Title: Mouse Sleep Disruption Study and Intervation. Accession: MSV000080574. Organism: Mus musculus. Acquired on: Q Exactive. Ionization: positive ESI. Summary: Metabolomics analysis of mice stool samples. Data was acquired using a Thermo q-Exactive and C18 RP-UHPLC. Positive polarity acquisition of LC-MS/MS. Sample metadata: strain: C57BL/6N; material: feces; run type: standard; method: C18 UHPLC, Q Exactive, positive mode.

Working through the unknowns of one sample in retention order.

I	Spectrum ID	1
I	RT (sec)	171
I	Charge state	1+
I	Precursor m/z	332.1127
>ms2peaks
105.0334 / 93 (C7H5O+)
142.0864 / 51 (C7H12NO2+)
149.0598 / 1000 (C9H9O2+)
150.0632 / 95
162.0915 / 93 (C10H12NO+)
170.0816 / 78 (C8H12NO3+)
194.1176 / 248
201.1148 / 198 (C13H15NO+•)
217.1096 / 30
228.1018 / 51 (C14H14NO2+)
244.0966 / 49 (C14H14NO3+)
245.1054 / 34
255.0892 / 37
272.0912 / 236 (C15H14NO4+)
273.0979 / 91
290.1022 / 248 (C15H16NO5+)
291.1057 / 43
332.1127 / 809 (C17H18NO6+ precursor)
ID: C17H18NO6+; most likely C17H17NO6 as [M+H]+. No structure assigned. A better scan would help confirm this. (p = 0.86)

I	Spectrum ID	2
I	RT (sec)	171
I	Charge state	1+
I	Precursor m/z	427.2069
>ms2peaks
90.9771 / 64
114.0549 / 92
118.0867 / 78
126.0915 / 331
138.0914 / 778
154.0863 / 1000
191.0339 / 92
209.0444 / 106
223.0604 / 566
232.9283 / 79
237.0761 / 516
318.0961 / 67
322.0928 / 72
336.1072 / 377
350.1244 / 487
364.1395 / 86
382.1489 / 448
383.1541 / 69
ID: Mass differences fit C2H7N to 382.1489. By mass alone: 118.0867 C5H12NO2+, 114.0549 C5H8NO2+.

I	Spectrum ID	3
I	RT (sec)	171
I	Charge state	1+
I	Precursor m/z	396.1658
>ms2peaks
176.1069 / 175 (C11H14NO+)
178.0864 / 307 (C10H12NO2+)
186.0914 / 365 (C12H12NO+)
188.1073 / 114 (C12H14NO+)
204.1021 / 482 (C12H14NO2+)
205.1080 / 104
222.1126 / 311 (C12H16NO3+)
228.1022 / 135 (C14H14NO2+)
250.1073 / 385 (C13H16NO4+)
256.0956 / 107 (C12H16O6+•)
300.0866 / 306 (C16H14NO5+)
318.0974 / 134 (C16H16NO6+)
332.1124 / 160 (C17H18NO6+)
346.1279 / 137 (C18H20NO6+)
350.1605 / 395 (C18H24NO6+)
368.1707 / 1000 (C18H26NO7+)
369.1742 / 222
396.1661 / 174 (C19H26NO8+ precursor)
ID: C19H26NO8+; most likely C19H25NO8 as [M+H]+. No structure assigned. (p = 0.89)

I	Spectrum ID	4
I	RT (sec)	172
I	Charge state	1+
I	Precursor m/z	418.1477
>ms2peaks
57.0704 / 61 (C4H9+)
71.0860 / 238 (C5H11+)
74.0967 / 44 (C4H12N+)
85.1012 / 137 (C6H13+)
90.9768 / 278
149.0240 / 192 (C8H5O3+)
150.0922 / 57 (C9H12NO+)
202.0603 / 40
204.1018 / 150 (C12H14NO2+)
222.1137 / 48 (C12H16NO3+)
250.1087 / 125 (C13H16NO4+)
272.0891 / 1000 (C13H15NNaO4+)
273.0928 / 61
282.9043 / 59
350.8909 / 52
400.1353 / 422 (C19H23NNaO7+)
401.1405 / 57
418.1467 / 156 (C19H25NNaO8+ precursor)
ID: C19H25NNaO8+; most likely C19H25NO8 as [M+Na]+. No structure assigned. Another ion of the same compound would help confirm this. (p = 0.82)

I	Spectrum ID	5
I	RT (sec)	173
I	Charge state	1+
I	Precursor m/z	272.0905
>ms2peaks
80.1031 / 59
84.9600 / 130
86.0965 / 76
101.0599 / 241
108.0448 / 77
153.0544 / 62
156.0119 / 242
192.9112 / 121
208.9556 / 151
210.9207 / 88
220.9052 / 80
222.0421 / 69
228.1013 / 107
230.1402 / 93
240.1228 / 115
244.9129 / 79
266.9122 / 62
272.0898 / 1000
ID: Mass differences fit CO2 to 228.1013. By mass alone: 86.0965 C5H12N+. Often a marker: 86.0965 (leucine or isoleucine immonium); isomers are possible.

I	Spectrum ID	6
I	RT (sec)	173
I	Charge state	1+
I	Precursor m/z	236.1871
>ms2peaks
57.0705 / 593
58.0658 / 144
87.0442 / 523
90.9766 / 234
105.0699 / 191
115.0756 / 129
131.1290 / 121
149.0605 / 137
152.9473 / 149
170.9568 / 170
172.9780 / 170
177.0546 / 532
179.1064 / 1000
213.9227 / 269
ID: By mass alone: 131.1290 C5H15N4+, 58.0658 C3H8N+, 57.0705 C4H9+.

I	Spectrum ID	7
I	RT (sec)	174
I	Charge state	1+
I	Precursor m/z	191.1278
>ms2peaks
73.0651 / 1000 (C4H9O+)
74.0683 / 25
101.0599 / 954 (C5H9O2+)
102.0631 / 35
105.0700 / 26
105.9629 / 148
110.0087 / 26
116.9661 / 127
128.0197 / 189
133.0649 / 164
139.9825 / 295
140.9830 / 23
146.0298 / 24
146.0602 / 95
149.9529 / 40
166.9814 / 82
167.9771 / 475
191.1297 / 25 (C9H19O4+ precursor)
ID: C9H19O4+; most likely C9H18O4 as [M+H]+. No structure assigned. (p = 0.88).
Ranked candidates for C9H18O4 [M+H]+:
0.24 1-(1-methoxypropan-2-yloxy)propan-2-yl acetate, COCC(C)OCC(C)OC(C)=O
0.76 other

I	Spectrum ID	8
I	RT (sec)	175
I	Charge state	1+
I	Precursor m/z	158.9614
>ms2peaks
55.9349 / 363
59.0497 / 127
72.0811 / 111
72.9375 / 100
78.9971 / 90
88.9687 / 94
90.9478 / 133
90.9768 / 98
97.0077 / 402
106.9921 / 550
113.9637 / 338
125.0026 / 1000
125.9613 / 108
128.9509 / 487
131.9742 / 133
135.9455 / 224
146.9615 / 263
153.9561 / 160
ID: Reads as inorganic or metal-containing ion. (p = 0.80)

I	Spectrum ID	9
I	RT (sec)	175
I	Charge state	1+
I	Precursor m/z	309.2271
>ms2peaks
57.0340 / 58 (C3H5O+)
58.0656 / 202
59.0497 / 1000 (C3H7O+)
60.0530 / 30
101.0598 / 22
117.0910 / 207 (C6H13O2+)
175.1332 / 37
205.1014 / 38
217.1024 / 42
219.0815 / 11
219.1170 / 26
229.1016 / 33
245.0972 / 12
263.1076 / 40
282.0750 / 22
292.1682 / 37
ID: C15H33O6+; most likely C15H32O6 as [M+H]+. No structure assigned. A better scan would help confirm this. (p = 0.73).
Ranked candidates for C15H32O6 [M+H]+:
0.21 PPG (5), CC(O)COC(C)COC(C)COC(C)COC(C)CO
0.79 other

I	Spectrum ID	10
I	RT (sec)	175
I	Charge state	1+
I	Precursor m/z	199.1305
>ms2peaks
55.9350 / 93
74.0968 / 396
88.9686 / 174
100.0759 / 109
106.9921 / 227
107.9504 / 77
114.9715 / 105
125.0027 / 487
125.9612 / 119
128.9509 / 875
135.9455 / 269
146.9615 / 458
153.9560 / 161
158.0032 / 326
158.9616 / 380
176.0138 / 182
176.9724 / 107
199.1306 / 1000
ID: By mass alone: 74.0968 C4H12N+.

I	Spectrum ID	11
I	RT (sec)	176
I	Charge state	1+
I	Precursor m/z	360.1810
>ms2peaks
80.9931 / 58
81.9968 / 49
96.8550 / 48
105.0337 / 351 (C7H5O+)
149.0601 / 110 (C9H9O2+)
163.0757 / 1000 (C10H11O2+)
164.0791 / 95
206.9297 / 62
225.9006 / 53
227.1946 / 54
301.1753 / 66
314.1008 / 87
ID: Tentative composition C20H26NO5+. A better scan would help confirm this. (p = 0.70)

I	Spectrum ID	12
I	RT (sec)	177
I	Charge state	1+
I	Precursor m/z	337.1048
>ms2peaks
58.0656 / 123
232.9289 / 18
251.0713 / 145 (C16H11O3+)
337.1047 / 1000 (C18H18NaO5+ precursor)
ID: Likely Diethylene glycol dibenzoate, O=C(OCCOCCOC(=O)c1ccccc1)c1ccccc1 (C18H18O5, [M+Na]+). Another ion of the same compound would help confirm this. (p = 0.79)

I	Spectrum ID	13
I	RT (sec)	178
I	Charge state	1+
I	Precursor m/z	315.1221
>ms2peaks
58.0657 / 24
105.0337 / 148 (C7H5O+ benzoyl)
106.0371 / 14
149.0600 / 1000 (C9H9O2+)
150.0633 / 111
204.0437 / 26
ID: Likely Diethylene glycol dibenzoate, O=C(OCCOCCOC(=O)c1ccccc1)c1ccccc1 (C18H18O5, [M+H]+). (p = 0.84).
Ranked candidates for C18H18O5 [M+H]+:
0.84 Diethylene glycol dibenzoate, O=C(OCCOCCOC(=O)c1ccccc1)c1ccccc1
0.16 other

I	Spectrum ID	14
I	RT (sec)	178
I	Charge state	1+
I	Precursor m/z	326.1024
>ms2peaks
57.0340 / 77 (C3H5O+)
58.0656 / 76 (C3H8N+)
59.0497 / 1000 (C3H7O+)
88.0757 / 55
89.0599 / 268
98.9844 / 29
115.0755 / 34
117.0911 / 312
133.0861 / 152
175.1332 / 75
177.1112 / 28
254.0809 / 194 (C15H12NO3+)
280.0600 / 32
298.0704 / 721 (C16H12NO5+)
299.0735 / 116
307.1519 / 67
309.2273 / 108
326.1023 / 992 (C18H16NO5+ precursor)
ID: C18H16NO5+; most likely C18H15NO5 as [M+H]+. No structure assigned. A better scan would help confirm this. (p = 0.72)

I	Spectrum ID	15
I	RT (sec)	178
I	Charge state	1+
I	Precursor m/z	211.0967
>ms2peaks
80.9481 / 68
86.0966 / 18
86.9642 / 13
87.0441 / 41 (C4H7O2+)
88.9527 / 97
89.0598 / 17
98.0598 / 12
105.0336 / 545 (C7H5O+)
106.0368 / 48
118.0498 / 12
133.0858 / 13
147.9898 / 31
149.0599 / 1000 (C9H9O2+)
150.0638 / 115
152.0067 / 43
168.0769 / 100
192.1014 / 12
195.1223 / 20
ID: Tentatively 2-(2-Hydroxyethoxy)ethyl benzoate, O=C(OCCOCCO)c1ccccc1 (C11H14O4, [M+H]+). A better scan would help confirm this. (p = 0.69).
Ranked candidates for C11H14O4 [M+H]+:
0.69 2-(2-Hydroxyethoxy)ethyl benzoate, O=C(OCCOCCO)c1ccccc1
0.31 other

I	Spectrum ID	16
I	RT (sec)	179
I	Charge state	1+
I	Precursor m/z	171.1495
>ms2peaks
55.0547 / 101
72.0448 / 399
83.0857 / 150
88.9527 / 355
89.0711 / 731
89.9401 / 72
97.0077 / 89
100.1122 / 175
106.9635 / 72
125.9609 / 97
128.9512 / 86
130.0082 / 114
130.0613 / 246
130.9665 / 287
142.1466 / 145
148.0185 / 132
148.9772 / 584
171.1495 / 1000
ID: C9H19N2O+; most likely C9H18N2O as [M+H]+. No structure assigned.

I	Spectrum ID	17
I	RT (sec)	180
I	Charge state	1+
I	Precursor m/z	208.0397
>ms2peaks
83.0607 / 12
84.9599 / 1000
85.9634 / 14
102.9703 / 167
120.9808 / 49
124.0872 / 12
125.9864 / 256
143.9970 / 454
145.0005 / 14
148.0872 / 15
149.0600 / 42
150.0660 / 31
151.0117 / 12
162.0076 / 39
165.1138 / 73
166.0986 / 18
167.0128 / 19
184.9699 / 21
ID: Likely calcium adduct ion: CaC7H10N3O2+. (p = 0.80)

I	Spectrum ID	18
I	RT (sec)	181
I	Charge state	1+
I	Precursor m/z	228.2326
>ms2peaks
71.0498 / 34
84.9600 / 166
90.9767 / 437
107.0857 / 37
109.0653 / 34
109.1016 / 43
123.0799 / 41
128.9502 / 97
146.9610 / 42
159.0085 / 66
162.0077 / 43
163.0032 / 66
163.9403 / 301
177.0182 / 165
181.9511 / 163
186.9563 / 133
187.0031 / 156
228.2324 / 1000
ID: Reads as inorganic or metal-containing ion. A better scan would help confirm this. (p = 0.54)

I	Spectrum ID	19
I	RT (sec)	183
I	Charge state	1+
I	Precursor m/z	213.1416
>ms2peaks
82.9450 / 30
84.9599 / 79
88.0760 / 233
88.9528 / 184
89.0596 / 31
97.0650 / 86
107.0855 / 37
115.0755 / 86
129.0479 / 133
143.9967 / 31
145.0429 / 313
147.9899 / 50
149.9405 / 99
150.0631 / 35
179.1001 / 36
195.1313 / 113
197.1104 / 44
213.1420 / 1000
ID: Mass differences fit H2O to 195.1313. By mass alone: 107.0855 C8H11+.

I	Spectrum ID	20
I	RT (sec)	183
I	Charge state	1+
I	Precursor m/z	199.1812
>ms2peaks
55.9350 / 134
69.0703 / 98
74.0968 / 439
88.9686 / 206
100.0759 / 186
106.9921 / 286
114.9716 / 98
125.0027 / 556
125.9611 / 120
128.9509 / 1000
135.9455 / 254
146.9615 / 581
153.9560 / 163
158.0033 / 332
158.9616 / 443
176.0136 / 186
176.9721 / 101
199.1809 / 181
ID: Tentative composition C11H23N2O+. The call may need more than this one scan. Some main peaks are unassigned, so the spectrum may be mixed.

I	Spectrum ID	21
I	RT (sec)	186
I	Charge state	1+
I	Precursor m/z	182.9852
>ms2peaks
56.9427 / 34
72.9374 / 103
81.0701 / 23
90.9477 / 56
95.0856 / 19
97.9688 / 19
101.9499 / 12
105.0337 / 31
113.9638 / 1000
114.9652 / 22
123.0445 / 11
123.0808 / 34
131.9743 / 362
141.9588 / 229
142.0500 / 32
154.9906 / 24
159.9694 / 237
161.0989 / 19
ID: Reads as inorganic or metal-containing ion. (p = 0.80)

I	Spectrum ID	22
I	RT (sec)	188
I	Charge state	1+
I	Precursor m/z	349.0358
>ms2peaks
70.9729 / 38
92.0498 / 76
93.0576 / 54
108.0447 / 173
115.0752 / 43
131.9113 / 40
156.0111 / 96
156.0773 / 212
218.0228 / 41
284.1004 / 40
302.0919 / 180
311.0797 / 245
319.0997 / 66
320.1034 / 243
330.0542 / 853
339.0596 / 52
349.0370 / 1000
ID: Tentative composition C12H14KN4O4S+.

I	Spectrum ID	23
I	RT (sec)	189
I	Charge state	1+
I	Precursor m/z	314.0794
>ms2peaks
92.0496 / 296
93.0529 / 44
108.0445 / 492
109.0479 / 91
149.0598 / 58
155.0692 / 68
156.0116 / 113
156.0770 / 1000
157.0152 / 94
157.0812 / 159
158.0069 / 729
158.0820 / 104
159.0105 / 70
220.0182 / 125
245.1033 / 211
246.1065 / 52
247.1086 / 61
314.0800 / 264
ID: By mass alone: 158.0820 C7H12NO3+, 92.0496 C6H6N+. Ranked ion formulas (unconfirmed): C12H16N3O5S+, score 0.12.

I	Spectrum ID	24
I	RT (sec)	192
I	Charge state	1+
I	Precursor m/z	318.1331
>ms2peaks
142.0055 / 47
163.0997 / 67
172.1120 / 12
189.9728 / 94
200.1074 / 54 (C13H14NO+)
213.1143 / 14
228.1021 / 84 (C14H14NO2+)
229.1064 / 10
244.0967 / 19
272.0617 / 18
272.0915 / 502 (C15H14NO4+)
273.0951 / 78
290.1021 / 1000 (C15H16NO5+)
291.1053 / 161
318.1336 / 337 (C17H20NO5+ precursor)
ID: C17H20NO5+; most likely C17H19NO5 as [M+H]+. No structure assigned. (p = 0.88)

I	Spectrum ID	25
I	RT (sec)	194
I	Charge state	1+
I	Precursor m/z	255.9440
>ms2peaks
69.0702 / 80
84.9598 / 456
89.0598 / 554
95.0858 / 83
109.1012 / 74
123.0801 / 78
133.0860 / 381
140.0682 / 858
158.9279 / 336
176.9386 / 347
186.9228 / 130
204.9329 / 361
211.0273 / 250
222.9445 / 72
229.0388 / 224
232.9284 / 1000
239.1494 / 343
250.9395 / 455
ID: Reads as inorganic or metal-containing ion. A better scan would help confirm this. (p = 0.78)
